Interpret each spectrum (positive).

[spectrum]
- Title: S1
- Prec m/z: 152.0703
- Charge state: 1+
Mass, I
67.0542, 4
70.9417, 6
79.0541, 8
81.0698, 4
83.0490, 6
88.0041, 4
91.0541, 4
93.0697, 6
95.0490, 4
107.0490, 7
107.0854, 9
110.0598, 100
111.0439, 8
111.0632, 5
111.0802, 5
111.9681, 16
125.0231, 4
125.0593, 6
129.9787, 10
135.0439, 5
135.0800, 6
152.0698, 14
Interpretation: C8H10NO2+; most likely C8H9NO2 as [M+H]+. No structure assigned. RT = 122 s.
Fragment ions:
  67.0542 = C5H7+ (C3H3NO2 lost)
  79.0541 = C6H7+ (C2H3NO2 lost)
  81.0698 = C6H9+ (C2HNO2 lost)
  83.0490 = C5H7O+ (C3H3NO lost)
  93.0697 = C7H9+ (CHNO2 lost)
  107.0490 = C7H7O+ (CH3NO lost)
  110.0598 = C6H8NO+ (C2H2O lost)
  111.0439 = C6H7O2+ (C2H3N lost)
  125.0593 = C7H9O2+ (HCN lost)
  135.0439 = C8H7O2+ (NH3 lost)
  152.0698 = precursor
Structure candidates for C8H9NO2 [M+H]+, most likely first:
  Acetaminophen, CC(=O)Nc1ccc(O)cc1 0.15
  2-Acetamidophenol, CC(=O)Nc1ccccc1O 0.06
  3-Acetamidophenol, CC(=O)Nc1cccc(O)c1 0.04
  none of these 0.75

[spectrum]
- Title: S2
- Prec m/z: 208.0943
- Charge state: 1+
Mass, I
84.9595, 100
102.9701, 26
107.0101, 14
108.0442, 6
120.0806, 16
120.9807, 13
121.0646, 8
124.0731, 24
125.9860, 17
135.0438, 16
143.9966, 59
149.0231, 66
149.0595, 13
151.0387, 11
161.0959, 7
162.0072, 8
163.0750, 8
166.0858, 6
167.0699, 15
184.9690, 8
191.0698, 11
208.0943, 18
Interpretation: Ion formula probably C9H15NNaO3+. Another ion of the same compound would help confirm this. Much of the strong signal is not assigned to this ion. RT = 122 s

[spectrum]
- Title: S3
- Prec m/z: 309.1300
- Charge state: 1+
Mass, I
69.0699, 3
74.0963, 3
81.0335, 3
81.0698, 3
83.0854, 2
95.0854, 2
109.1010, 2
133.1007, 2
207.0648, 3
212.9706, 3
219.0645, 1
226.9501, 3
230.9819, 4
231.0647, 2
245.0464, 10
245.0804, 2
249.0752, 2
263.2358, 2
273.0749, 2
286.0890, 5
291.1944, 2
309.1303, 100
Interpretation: The ion is C14H22NaO6+. This scan alone may not settle the call. RT = 123 s

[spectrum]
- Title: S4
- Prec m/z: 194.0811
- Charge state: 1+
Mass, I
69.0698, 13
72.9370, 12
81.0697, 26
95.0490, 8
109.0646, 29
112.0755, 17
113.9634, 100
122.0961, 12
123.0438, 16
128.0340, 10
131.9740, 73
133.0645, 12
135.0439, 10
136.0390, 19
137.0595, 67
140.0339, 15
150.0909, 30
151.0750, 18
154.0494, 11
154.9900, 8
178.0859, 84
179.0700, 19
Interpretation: The ion is C10H12NO3+. This scan alone may not settle the call. RT = 124 s.
Fragment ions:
  69.0698 = C5H9+
  81.0697 = C6H9+
  95.0490 = C6H7O+ (C4H5NO2 lost)
  109.0646 = C7H9O+ (C3H3NO2 lost)
  112.0755 = C6H10NO+ (C4H2O2 lost)
  122.0961 = C8H12N+ (C2O3 lost)
  123.0438 = C7H7O2+ (C3H5NO lost)
  128.0340 = C5H6NO3+ (C5H6 lost)
  133.0645 = C9H9O+ (CH3NO2 lost)
  135.0439 = C8H7O2+ (C2H5NO lost)
  136.0390 = C7H6NO2+ (C3H6O lost)
  137.0595 = C8H9O2+ (C2H3NO lost)
  140.0339 = C6H6NO3+ (C4H6 lost)
  150.0909 = C9H12NO+ (CO2 lost)
  151.0750 = C9H11O2+ (HNCO lost)
  154.0494 = C7H8NO3+ (C3H4 lost)

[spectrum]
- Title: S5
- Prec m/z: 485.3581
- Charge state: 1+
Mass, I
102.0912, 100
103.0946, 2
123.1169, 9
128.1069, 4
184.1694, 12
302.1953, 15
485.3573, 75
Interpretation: [M+H]+ of C26H48N2O6, probably CC1(C)CC(OC(=O)CCC(=O)OC2CC(C)(C)N(CCO)C(C)(C)C2)CC(C)(C)N1CCO. Class: Piperidines. RT = 125 s.
Fragment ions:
  102.0912 = C5H12NO+
  123.1169 = C9H15+
  128.1069 = C7H14NO+
  184.1694 = C11H22NO+ (*C1CC(C)(C)N(CCO)C(C)(C)C1)
  302.1953 = C15H28NO5+ (*OC(=O)CCC(=O)OC1CC(C)(C)N(CCO)C(C)(C)C1)
  485.3573 = precursor
Structure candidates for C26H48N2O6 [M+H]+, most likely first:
  CC1(C)CC(OC(=O)CCC(=O)OC2CC(C)(C)N(CCO)C(C)(C)C2)CC(C)(C)N1CCO 0.72
  CCON1C(C)(C)CC(OC(=O)CCC(=O)OC2CC(C)(C)N(OCC)C(C)(C)C2)CC1(C)C 0.04
  none of these 0.24

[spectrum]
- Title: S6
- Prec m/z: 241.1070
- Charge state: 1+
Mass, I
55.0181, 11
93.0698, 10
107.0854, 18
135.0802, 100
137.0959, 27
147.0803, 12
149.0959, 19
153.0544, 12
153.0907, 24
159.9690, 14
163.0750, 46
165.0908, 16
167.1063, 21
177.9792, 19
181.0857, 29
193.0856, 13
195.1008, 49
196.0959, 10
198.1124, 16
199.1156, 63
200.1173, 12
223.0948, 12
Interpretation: C12H17O5+; most likely C12H16O5 as [M+H]+. No structure assigned. RT = 125 s.
Fragment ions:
  55.0181 = C3H3O+
  93.0698 = C7H9+
  107.0854 = C8H11+
  135.0802 = C9H11O+
  137.0959 = C9H13O+
  147.0803 = C10H11O+ (C2H6O4 lost)
  149.0959 = C10H13O+ (C2H4O4 lost)
  153.0544 = C8H9O3+ (C4H8O2 lost)
  153.0907 = C9H13O2+ (C3H4O3 lost)
  163.0750 = C10H11O2+ (C2H6O3 lost)
  165.0908 = C10H13O2+ (C2H4O3 lost)
  167.1063 = C10H15O2+ (C2H2O3 lost)
  181.0857 = C10H13O3+ (C2H4O2 lost)
  193.0856 = C11H13O3+ (CH4O2 lost)
  195.1008 = C11H15O3+ (CH2O2 lost)

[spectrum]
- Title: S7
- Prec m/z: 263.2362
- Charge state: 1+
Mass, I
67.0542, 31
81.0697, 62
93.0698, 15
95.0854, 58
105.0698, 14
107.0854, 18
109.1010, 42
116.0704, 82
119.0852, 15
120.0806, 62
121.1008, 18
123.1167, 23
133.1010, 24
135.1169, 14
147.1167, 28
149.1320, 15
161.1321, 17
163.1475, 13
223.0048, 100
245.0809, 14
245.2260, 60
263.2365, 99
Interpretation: Precursor loses H2O to 245.2260. Low-mass fragments fit 163.1475 C12H19+, 161.1321 C12H17+, 149.1320 C11H17+, 147.1167 C11H15+, 135.1169 C10H15+, 133.1010 C10H13+, 123.1167 C9H15+, 121.1008 C9H13+, 119.0852 C9H11+, 109.1010 C8H13+, 107.0854 C8H11+, 105.0698 C8H9+, 95.0854 C7H11+, 93.0698 C7H9+, 81.0697 C6H9+, 67.0542 C5H7+. RT = 127 s

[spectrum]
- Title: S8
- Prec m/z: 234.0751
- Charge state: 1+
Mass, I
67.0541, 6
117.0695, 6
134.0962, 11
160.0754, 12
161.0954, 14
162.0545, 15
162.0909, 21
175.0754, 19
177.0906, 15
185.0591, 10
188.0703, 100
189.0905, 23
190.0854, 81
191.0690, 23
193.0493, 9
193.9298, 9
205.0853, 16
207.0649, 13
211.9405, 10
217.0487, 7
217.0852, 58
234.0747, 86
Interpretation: Ion formula probably C12H12NO4+. This scan alone may not settle the call. RT = 127 s.
Fragment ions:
  67.0541 = C5H7+
  117.0695 = C9H9+
  134.0962 = C9H12N+ (C3O4 lost)
  160.0754 = C10H10NO+ (C2H2O3 lost)
  162.0545 = C9H8NO2+ (C3H4O2 lost)
  162.0909 = C10H12NO+ (C2O3 lost)
  175.0754 = C11H11O2+ (CHNO2 lost)
  188.0703 = C11H10NO2+ (CH2O2 lost)
  190.0854 = C11H12NO2+ (CO2 lost)
  191.0690 = C11H11O3+ (HNCO lost)
  193.0493 = C10H9O4+ (C2H3N lost)
  207.0649 = C11H11O4+ (HCN lost)
  217.0487 = C12H9O4+ (NH3 lost)
  234.0747 = precursor

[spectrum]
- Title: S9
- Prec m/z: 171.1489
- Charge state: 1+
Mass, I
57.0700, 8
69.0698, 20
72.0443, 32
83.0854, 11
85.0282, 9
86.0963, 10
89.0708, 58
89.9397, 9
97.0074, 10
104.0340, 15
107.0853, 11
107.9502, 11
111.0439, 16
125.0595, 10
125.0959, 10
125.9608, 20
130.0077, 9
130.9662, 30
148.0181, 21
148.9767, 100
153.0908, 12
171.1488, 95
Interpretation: Ion formula probably C9H19N2O+. RT = 129 s

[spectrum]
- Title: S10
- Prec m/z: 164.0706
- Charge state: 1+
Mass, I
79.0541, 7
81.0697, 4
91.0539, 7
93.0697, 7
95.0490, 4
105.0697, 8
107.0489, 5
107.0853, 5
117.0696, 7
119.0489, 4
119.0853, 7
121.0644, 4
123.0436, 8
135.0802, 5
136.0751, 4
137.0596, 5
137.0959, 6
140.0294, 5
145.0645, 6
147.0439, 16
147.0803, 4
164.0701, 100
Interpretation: Ion formula probably C9H10NO2+. RT = 130 s.
Fragment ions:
  79.0541 = C6H7+ (C3H3NO2 lost)
  81.0697 = C6H9+ (C3HNO2 lost)
  91.0539 = C7H7+ (C2H3NO2 lost)
  93.0697 = C7H9+ (C2HNO2 lost)
  95.0490 = C6H7O+ (C3H3NO lost)
  105.0697 = C8H9+ (CHNO2 lost)
  107.0489 = C7H7O+ (C2H3NO lost)
  119.0489 = C8H7O+ (CH3NO lost)
  121.0644 = C8H9O+ (HNCO lost)
  123.0436 = C7H7O2+ (C2H3N lost)
  136.0751 = C8H10NO+ (CO lost)
  137.0596 = C8H9O2+ (HCN lost)
  147.0439 = C9H7O2+ (NH3 lost)
  164.0701 = precursor

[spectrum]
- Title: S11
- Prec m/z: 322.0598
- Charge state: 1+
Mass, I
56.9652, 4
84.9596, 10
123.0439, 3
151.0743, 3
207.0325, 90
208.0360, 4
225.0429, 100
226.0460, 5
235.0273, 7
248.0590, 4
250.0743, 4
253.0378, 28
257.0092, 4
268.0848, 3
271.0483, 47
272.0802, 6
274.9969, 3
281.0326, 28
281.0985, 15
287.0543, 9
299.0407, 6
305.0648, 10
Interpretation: Reads as siloxane background ion. RT = 130 s

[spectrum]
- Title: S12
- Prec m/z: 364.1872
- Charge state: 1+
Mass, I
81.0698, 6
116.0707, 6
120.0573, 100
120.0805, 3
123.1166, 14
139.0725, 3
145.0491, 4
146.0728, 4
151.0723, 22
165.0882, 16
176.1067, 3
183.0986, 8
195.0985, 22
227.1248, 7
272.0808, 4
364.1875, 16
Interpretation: C17H31ClNO5+; most likely C17H30ClNO5 as [M+H]+. No structure assigned. RT = 130 s.
Fragment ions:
  81.0698 = C6H9+
  116.0707 = C5H10NO2+
  120.0573 = C5H11ClN+
  123.1166 = C9H15+
  145.0491 = C6H9O4+
  364.1875 = precursor
Structure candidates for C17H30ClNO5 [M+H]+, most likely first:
  CC1(C)CC(OC(=O)CCC(=O)OCCO)CC(C)(C)N1CCCl (in silico) 0.18
  none of these 0.82

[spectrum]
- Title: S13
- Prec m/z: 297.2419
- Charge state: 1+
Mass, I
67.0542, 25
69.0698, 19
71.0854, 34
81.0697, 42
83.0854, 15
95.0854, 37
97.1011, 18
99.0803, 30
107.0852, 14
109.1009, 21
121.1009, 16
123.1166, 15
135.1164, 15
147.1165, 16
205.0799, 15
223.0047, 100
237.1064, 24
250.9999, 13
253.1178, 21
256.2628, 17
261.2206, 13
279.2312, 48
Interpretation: The ion is C18H33O3+. RT = 130 s.
Fragment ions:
  67.0542 = C5H7+
  69.0698 = C5H9+
  71.0854 = C5H11+
  81.0697 = C6H9+
  83.0854 = C6H11+
  95.0854 = C7H11+
  97.1011 = C7H13+
  99.0803 = C6H11O+
  107.0852 = C8H11+
  109.1009 = C8H13+
  121.1009 = C9H13+
  123.1166 = C9H15+
  135.1164 = C10H15+
  147.1165 = C11H15+
  261.2206 = C18H29O+ (2 H2O lost)
  279.2312 = C18H31O2+ (H2O lost)

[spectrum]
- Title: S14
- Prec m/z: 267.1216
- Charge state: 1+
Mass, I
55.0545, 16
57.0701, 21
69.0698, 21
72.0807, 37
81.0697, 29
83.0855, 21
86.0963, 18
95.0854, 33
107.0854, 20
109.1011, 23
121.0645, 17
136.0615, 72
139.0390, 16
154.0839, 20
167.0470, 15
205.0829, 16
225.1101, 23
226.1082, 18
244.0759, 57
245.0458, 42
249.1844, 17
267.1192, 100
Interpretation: Precursor loses C2H2O to 225.1101, C6H10O4 to 121.0645. Low-mass fragments fit 139.0390 C7H7O3+, 136.0615 C5H6N5+, 121.0645 C8H9O+, 109.1011 C8H13+, 107.0854 C8H11+, 95.0854 C7H11+, 86.0963 C5H12N+, 83.0855 C6H11+, 81.0697 C6H9+, 72.0807 C4H10N+, 69.0698 C5H9+, 57.0701 C4H9+, 55.0545 C4H7+. Commonly read as 136.0615 (protonated adenine), 86.0963 (leucine or isoleucine immonium), though other structures fit. RT = 131 s

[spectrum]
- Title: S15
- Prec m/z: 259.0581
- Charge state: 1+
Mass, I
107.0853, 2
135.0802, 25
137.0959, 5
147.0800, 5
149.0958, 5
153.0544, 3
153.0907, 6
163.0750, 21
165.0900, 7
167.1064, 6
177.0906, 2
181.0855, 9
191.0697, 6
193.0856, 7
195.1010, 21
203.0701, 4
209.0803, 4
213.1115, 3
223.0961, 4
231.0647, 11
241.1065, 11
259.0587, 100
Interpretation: Ion formula probably C12H12NaO5+. Another ion of the same compound would help confirm this. RT = 131 s

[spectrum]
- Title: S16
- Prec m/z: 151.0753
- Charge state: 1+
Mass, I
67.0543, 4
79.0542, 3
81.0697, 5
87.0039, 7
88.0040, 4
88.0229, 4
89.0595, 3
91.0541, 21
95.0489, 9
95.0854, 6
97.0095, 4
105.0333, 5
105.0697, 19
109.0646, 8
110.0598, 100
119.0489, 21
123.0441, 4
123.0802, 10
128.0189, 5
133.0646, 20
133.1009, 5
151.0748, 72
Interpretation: The ion is C9H11O2+. RT = 131 s

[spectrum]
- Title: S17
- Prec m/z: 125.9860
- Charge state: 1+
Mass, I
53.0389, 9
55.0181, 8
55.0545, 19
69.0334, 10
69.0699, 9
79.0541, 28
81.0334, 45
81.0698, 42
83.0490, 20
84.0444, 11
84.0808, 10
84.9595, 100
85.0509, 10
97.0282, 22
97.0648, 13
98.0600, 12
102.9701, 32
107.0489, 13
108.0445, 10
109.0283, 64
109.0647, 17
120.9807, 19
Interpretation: Unassigned. RT = 132 s

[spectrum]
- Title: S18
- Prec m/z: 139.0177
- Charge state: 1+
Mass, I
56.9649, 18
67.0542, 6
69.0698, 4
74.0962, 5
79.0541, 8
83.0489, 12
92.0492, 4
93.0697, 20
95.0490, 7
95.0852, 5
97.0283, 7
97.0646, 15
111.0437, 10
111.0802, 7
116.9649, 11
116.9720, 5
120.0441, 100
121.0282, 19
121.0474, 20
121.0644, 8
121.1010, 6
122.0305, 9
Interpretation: Unknown. RT = 133 s

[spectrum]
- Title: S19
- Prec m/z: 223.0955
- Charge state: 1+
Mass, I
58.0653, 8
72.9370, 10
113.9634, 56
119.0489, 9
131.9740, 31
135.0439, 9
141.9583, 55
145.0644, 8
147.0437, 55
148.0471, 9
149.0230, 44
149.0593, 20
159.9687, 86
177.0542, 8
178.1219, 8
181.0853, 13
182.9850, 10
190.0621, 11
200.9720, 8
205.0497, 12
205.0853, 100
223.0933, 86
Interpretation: C12H15O4+; most likely C12H14O4 as [M+H]+. No structure assigned. RT = 133 s

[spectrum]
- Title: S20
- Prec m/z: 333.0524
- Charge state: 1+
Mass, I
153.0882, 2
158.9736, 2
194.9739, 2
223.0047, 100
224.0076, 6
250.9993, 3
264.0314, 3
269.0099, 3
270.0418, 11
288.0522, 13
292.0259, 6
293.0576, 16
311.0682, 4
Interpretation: Probably not a sample metabolite as such: iron adduct ion, FeC14H17N2O4+. RT = 134 s

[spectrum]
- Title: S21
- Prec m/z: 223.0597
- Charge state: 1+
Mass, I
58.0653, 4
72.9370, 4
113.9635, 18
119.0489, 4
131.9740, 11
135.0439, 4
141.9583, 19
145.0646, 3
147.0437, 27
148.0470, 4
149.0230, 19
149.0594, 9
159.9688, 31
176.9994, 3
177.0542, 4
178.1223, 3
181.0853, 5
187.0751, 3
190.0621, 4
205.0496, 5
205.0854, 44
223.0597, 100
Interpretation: Ion formula probably C11H11O5+. RT = 134 s

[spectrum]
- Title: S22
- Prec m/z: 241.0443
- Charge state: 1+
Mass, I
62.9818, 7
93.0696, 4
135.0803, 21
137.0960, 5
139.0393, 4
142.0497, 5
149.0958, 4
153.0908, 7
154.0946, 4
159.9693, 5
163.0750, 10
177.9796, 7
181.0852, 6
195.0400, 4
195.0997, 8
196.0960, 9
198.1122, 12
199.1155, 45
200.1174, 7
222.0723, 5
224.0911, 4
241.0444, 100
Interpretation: Low-mass fragments fit 142.0497 C6H8NO3+. RT = 135 s

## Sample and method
Organism or sample type: Alternaria
Acquired on: Q Exactive
Preparation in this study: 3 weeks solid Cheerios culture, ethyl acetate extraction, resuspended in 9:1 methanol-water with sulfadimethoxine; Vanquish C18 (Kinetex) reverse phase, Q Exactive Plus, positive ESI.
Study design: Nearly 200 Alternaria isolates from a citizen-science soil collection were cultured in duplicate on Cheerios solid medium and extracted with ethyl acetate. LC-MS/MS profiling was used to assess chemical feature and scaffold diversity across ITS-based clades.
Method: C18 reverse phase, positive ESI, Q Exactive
Extract: ethyl acetate
Material: fungal culture extract
Time: 3 weeks
Dataset: Chemical and Genetic Fungal Diversity
